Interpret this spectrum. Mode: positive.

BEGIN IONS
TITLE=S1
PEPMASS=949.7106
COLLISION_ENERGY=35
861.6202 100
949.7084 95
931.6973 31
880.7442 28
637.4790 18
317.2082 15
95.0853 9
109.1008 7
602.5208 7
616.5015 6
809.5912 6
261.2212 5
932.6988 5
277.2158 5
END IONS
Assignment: Ion formula probably C57H98NaO9+. The spectrum may be mixed. RT 499 s.
Annotated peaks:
  949.7084 C57H98NaO9+ precursor
  931.6973 C57H96NaO8+ (H2O lost)
  861.6202 C52H86NaO8+ (C5H12O lost)
  317.2082 C18H30NaO3+
  277.2158 C18H29O2+
  261.2212 C18H29O+
  109.1008 C8H13+
  95.0853 C7H11+

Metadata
Organism: Homo sapiens
Acquired on: Obitrap ID-X Tribrid
Clinical group: deceased body donor
Material: tibial bone
Time: 2-10 days (fresh, pre-placement)
Method: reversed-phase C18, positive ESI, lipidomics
Decomposition stage: Fresh
Project: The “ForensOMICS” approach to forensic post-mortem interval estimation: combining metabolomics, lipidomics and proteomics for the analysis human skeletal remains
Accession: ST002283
